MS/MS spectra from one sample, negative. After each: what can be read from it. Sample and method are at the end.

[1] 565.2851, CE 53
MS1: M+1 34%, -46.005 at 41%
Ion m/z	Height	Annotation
50.908	60
51.940	58
53.026	64
79.958	275
91.990	307
96.961	1000	HO4S-
130.840	81
130.900	67
360.248	79
489.567	84
565.285	103	C30H45O8S- (precursor)
Ion formula probably C30H45O8S-. (p = 0.59). RT = 48 s

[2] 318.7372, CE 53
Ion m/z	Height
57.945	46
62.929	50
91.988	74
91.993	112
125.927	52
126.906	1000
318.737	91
Likely inorganic or metal-containing ion. (p = 0.65) The spectrum may be mixed. RT = 193 s

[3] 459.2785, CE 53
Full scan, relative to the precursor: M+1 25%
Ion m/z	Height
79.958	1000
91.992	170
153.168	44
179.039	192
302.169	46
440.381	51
Tentative formulas, best first: C24H43O6S- 0.08. RT = 42 s

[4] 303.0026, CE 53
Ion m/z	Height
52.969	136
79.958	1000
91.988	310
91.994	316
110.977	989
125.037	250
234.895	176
Likely inorganic or metal-containing ion. (p = 0.80). RT = 192 s

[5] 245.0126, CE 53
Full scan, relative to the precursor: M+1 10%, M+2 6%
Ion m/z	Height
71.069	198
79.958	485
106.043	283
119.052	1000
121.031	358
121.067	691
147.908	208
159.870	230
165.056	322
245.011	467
Ion formula C9H9O6S-; adduct and structure open. A better scan would help confirm this. RT = 176 s

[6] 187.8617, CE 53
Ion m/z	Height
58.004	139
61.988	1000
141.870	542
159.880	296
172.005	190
Likely inorganic or metal-containing ion. (p = 0.80). RT = 38 s

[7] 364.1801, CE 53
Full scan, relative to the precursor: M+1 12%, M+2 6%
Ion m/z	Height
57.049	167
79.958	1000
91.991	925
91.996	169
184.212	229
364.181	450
Tentative formulas, best first: C16H30NO6S- 0.65. If right, neutral C16H31NO6S, [M-H]-. RT = 67 s

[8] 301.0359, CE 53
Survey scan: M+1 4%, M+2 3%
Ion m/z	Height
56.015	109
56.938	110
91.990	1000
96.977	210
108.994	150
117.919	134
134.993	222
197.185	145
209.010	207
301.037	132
Tentative formulas, best first: C15H9O7- 0.25; C7H15N2O7P2- 0.16. RT = 45 s

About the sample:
Instrument: Thermo Q Exactive Orbitrap
Sample: run type: pooled QC; material: Duodenum; treatment group: Quality Control; sample source: Quality Control; chromatography: HILIC; Merck SeQuant ZIC-HILIC (150 x 2.1 mm, 5 µm)
Data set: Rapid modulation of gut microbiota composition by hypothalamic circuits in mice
